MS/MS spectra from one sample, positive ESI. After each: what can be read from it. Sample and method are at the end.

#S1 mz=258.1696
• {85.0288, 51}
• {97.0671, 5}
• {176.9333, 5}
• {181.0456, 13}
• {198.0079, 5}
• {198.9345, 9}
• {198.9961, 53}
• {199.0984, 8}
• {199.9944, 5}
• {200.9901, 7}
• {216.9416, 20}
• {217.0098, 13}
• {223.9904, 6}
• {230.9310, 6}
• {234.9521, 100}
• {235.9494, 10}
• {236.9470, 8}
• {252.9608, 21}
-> Tentative composition C13H24NO4+. Much of the strong signal is not assigned to this ion. Retention 2.5 min.

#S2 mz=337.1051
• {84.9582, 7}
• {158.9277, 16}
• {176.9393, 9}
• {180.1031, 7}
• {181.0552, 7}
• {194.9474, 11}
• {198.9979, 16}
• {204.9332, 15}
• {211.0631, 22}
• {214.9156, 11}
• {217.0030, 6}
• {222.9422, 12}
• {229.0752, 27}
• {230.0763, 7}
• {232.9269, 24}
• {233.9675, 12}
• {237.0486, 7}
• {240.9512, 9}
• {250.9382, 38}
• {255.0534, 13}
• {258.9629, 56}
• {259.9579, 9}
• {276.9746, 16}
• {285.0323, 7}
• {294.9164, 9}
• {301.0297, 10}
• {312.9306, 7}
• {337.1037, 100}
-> Tentative composition C18H18NaO5+. This ion alone may not settle the call. Much of the strong signal is not assigned to this ion. Retention 3.3 min.

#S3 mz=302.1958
• {81.0714, 92} = C6H9+
• {82.0742, 10}
• {85.0296, 35} = C4H5O2+
• {95.0116, 8} = C5H3O2+
• {97.0285, 8} = C5H5O2+
• {98.9745, 7}
• {99.0806, 100} = C6H11O+
• {109.0641, 8} = C7H9O+
• {113.0249, 12} = C5H5O3+
• {128.9867, 7}
• {130.0606, 7}
• {132.0793, 18} = C9H10N+
• {141.0184, 39} = C6H5O4+
• {142.0186, 7}
• {142.0670, 8} = C10H8N+
• {144.0827, 8} = C10H10N+
• {144.1008, 25} = C7H14NO2+
• {145.0499, 13} = C6H9O4+
• {145.1010, 7} = C11H13+
• {152.9864, 9}
• {159.0294, 10} = C6H7O5+
• {159.0919, 71}
• {160.0928, 10}
• {170.0606, 11}
• {189.0070, 13}
• {243.1221, 19} = C12H19O5+
• {259.0816, 7}
• {302.1963, 86} = C15H28NO5+ (precursor)
-> Tentative composition C15H28NO5+. Retention 2.8 min.

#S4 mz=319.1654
• {85.0292, 22} = C4H5O2+
• {130.0653, 100} = C9H8N+
• {131.0680, 9}
• {144.1013, 6} = C7H14NO2+
• {176.0704, 13} = C10H10NO2+
• {260.0904, 5} = C14H14NO4+
• {319.1651, 14} = C17H23N2O4+ (precursor)
-> [M+H]+ of C17H22N2O4; best candidate, uncertain: C[N+](C)(C)CC(CC(=O)[O-])OC(=O)Cc1c[nH]c2ccccc12. Class: Indoles and derivatives. Retention 2.9 min.
Ranked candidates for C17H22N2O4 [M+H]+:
C[N+](C)(C)CC(CC(=O)[O-])OC(=O)Cc1c[nH]c2ccccc12: 64%
something else: 36%

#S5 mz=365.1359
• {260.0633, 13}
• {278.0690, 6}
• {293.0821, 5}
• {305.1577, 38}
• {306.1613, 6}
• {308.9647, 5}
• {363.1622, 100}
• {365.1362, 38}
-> Tentative composition C20H22NaO5+. This ion alone may not settle the call. Much of the strong signal is not assigned to this ion. Retention 2.6 min.

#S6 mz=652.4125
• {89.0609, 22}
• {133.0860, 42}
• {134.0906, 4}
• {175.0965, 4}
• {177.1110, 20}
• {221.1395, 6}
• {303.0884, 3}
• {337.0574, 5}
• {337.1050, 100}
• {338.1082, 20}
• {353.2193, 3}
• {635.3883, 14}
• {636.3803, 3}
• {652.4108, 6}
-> Tentative composition C28H62NO15+. Retention 3.5 min.

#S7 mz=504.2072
• {141.0166, 3}
• {153.0554, 7} = C8H9O3+
• {154.0639, 3}
• {185.0803, 4}
• {197.0804, 100} = C10H13O4+
• {198.0848, 9}
• {205.0779, 3}
• {207.0930, 4}
• {223.0850, 5}
• {233.1527, 8} = C15H21O2+
• {243.1278, 3}
• {261.1098, 5} = C15H17O4+
• {261.1378, 4}
• {269.1053, 13}
• {287.1162, 48} = C13H19O7+
• {288.1204, 3}
• {293.1385, 14} = C16H21O5+
• {305.1254, 31} = C13H21O8+
• {306.1322, 4}
• {333.1305, 5}
• {357.1210, 4}
• {445.1374, 15} = C19H25O12+
• {463.1517, 6}
-> Tentative composition C22H34NO12+. Retention 3.7 min.

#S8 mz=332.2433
• {85.0287, 22} = C4H5O2+
• {105.0343, 22} = C7H5O+
• {123.1156, 6} = C9H15+
• {130.0646, 6} = C9H8N+
• {135.1201, 4}
• {144.1031, 6} = C7H14NO2+
• {149.0595, 100} = C9H9O2+
• {150.0642, 8}
• {158.9270, 6}
• {176.9380, 4}
• {188.0388, 6}
• {193.0429, 3}
• {204.9337, 3}
• {206.0521, 8}
• {214.9162, 4}
• {229.0758, 3}
• {232.0280, 8}
• {232.9283, 7}
• {247.0859, 4}
• {250.0396, 10}
• {250.9365, 9}
• {255.1585, 4} = C14H23O4+
• {268.0486, 11}
• {268.9521, 3}
• {273.1245, 4}
• {292.0654, 3}
• {330.2272, 5}
• {332.2468, 10} = C17H34NO5+ (precursor)
-> Tentative composition C17H34NO5+. Retention 3.5 min.

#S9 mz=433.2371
• {85.0292, 57} = C4H5O2+
• {107.0871, 6} = C8H11+
• {109.1009, 9} = C8H13+
• {122.0284, 9} = C3H8NO2S+
• {123.1185, 6} = C9H15+
• {130.0859, 28} = C6H12NO2+
• {144.1025, 27} = C7H14NO2+
• {148.0949, 6}
• {151.1106, 33} = C10H15O+
• {169.1216, 8} = C10H17O2+
• {193.0534, 6} = C7H13O4S+
• {211.0645, 7} = C7H15O5S+
• {228.0664, 6} = C13H10NO3+
• {229.0746, 8}
• {253.1438, 61} = C14H21O4+
• {254.1450, 8}
• {255.0535, 8}
• {255.1573, 8}
• {256.1540, 12} = C13H22NO4+
• {273.0649, 10}
• {298.1998, 8} = C16H28NO4+
• {299.2039, 6} = C17H31O2S+
• {312.2185, 7} = C17H30NO4+
• {313.2222, 8} = C18H33O2S+
• {314.2324, 6} = C17H32NO4+
• {371.1014, 6}
• {372.2218, 7} = C19H34NO4S+
• {433.2361, 100} = C20H37N2O6S+ (precursor)
-> Tentative composition C20H37N2O6S+. Retention 3.4 min.

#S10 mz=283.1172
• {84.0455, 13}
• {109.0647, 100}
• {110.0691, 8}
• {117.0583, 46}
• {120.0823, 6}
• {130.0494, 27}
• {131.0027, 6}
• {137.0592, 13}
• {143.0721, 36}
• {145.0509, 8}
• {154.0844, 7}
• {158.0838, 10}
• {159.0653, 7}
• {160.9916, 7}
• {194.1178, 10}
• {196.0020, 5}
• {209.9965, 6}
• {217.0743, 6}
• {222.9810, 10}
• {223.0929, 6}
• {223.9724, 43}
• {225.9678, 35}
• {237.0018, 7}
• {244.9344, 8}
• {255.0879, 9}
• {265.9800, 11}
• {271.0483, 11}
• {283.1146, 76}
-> Tentative composition C12H20NaO6+. This ion alone may not settle the call. Retention 3.0 min.

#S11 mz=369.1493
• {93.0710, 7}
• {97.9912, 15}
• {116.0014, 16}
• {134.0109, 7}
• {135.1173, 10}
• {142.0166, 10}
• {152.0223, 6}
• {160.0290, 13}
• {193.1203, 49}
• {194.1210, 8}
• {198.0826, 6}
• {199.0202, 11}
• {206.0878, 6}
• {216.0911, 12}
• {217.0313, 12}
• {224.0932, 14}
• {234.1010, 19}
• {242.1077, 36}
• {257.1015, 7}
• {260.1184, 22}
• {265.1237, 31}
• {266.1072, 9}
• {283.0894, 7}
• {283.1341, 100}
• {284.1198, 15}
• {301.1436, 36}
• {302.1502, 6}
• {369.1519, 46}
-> The ion is C16H26NaO8+. This scan alone may not settle the call. Retention 3.6 min.

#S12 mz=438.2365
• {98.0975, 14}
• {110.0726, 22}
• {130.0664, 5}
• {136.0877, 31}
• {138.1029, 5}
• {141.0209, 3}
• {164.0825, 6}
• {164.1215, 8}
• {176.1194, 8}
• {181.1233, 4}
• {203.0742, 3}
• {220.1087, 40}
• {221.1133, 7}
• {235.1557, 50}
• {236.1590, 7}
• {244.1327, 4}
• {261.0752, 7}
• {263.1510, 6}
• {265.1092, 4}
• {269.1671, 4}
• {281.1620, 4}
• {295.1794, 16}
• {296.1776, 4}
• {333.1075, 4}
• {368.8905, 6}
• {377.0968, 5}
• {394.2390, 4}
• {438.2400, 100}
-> Precursor loses C8H13NO5 to 235.1557. Fragments with one fitting formula: 98.0975 C6H12N+. No formula scored well. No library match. Retention 3.0 min.

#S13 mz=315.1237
• {98.9769, 4}
• {105.0339, 34} = C7H5O+ benzoyl
• {146.0602, 3}
• {149.0595, 100} = C9H9O2+
• {150.0628, 8}
• {151.0782, 3}
• {188.0710, 8}
• {194.9480, 3}
• {197.0513, 7}
• {203.0577, 4}
• {213.0442, 3}
• {213.0800, 5}
• {214.9753, 4}
• {215.0587, 13}
• {231.0511, 3}
• {231.0925, 7}
• {233.0697, 19}
• {234.0713, 4}
• {250.9393, 6}
• {257.0686, 5}
• {275.0797, 6}
• {300.9076, 3}
-> Likely Diethylene glycol dibenzoate, O=C(OCCOCCOC(=O)c1ccccc1)c1ccccc1 (C18H18O5, [M+H]+). Retention 3.1 min.
Ranked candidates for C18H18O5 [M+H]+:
Diethylene glycol dibenzoate, O=C(OCCOCCOC(=O)c1ccccc1)c1ccccc1: 71%
something else: 29%

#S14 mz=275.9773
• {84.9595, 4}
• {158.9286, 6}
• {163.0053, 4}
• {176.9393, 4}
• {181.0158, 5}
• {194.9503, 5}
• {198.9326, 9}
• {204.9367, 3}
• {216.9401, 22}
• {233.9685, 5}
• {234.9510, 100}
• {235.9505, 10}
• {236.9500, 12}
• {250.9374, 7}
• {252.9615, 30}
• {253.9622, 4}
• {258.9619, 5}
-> Reads as inorganic or metal-containing ion. Retention 2.4 min.

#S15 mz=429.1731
• {227.0945, 4}
• {253.1402, 100} = C12H22NaO4+
• {254.1444, 15}
• {429.1737, 12} = C18H30NaO10+ (precursor)
-> Ion C18H30NaO10+, likely [M+Na]+ of C18H30O10; structure open. This scan alone may not settle the call. Retention 3.6 min.

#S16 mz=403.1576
• {93.0700, 6} = C7H9+
• {105.0328, 9}
• {131.0835, 6}
• {137.0963, 7} = C9H13O+
• {149.0947, 11}
• {151.0798, 7}
• {155.1062, 9}
• {163.0738, 20}
• {163.1124, 9} = C11H15O+
• {173.0959, 5}
• {191.1053, 12}
• {193.1576, 7}
• {209.1223, 6}
• {211.1688, 15}
• {227.1250, 100} = C10H20NaO4+
• {228.1312, 6}
• {229.0728, 8} = C10H13O6+
• {243.0840, 9}
• {250.9402, 6}
• {255.0899, 11}
• {263.1230, 6} = C13H20NaO4+
• {271.1298, 7}
• {273.1003, 8} = C12H17O7+
• {283.0889, 6}
• {299.0775, 6}
• {301.0953, 10} = C13H17O8+
• {315.0873, 6}
• {403.1576, 17} = C16H28NaO10+ (precursor)
-> Tentative composition C16H28NaO10+. This scan alone may not settle the call. Retention 3.3 min.

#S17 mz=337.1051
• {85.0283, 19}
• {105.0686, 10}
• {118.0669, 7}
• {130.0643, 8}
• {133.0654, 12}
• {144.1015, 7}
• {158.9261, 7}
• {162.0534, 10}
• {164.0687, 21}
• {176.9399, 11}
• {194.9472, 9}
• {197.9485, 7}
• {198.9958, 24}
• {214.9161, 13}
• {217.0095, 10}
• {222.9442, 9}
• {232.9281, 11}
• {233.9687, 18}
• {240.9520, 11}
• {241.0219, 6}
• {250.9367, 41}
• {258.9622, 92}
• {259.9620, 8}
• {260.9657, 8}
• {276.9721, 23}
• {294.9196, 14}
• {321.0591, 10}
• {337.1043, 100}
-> Tentative composition C18H18NaO5+. This ion alone may not settle the call. Much of the strong signal is not assigned to this ion. Retention 2.7 min.

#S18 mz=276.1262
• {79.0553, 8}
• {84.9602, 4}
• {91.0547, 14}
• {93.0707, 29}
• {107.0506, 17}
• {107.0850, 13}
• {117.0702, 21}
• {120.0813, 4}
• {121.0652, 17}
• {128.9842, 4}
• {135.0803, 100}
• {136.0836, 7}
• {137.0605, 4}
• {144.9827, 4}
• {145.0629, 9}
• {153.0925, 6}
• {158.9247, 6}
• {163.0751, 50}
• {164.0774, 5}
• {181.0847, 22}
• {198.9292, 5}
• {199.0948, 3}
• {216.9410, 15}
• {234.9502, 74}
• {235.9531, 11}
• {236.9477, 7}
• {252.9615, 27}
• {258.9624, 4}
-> Fragments with one fitting formula: 93.0707 C7H9+, 79.0553 C6H7+. No formula scored well. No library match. Retention 2.8 min.

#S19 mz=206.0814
• {84.9604, 26}
• {95.0493, 4}
• {98.9878, 9}
• {102.9703, 5}
• {103.0546, 81} = C8H7+
• {104.0578, 7}
• {105.0446, 5}
• {116.9981, 9}
• {120.9795, 3}
• {131.0491, 100} = C9H7O+
• {132.0529, 6}
• {135.0080, 5}
• {144.9925, 12}
• {156.9744, 3}
• {163.0022, 5}
• {174.9854, 14}
• {184.9688, 5}
-> The ion is C11H12NO3+. This scan alone may not settle the call. Retention 3.4 min.

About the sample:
Organism or sample type: Homo sapiens
MS platform: impact
Preparation in this study: C18 reversed-phase UHPLC on a Bruker Maxis Impact, positive polarity LC-MS/MS. Solvent blanks, standard mixes and swab blanks run alongside samples.
Study design: Untargeted LC-MS/MS metabolomics of human urine and stool samples from people with type 1 diabetes and non-diabetic controls, with normal or overweight status. The design supports comparing disease groups and body-weight groups.
Material: Urine
Clinical group: non-type 1 diabetes
Method: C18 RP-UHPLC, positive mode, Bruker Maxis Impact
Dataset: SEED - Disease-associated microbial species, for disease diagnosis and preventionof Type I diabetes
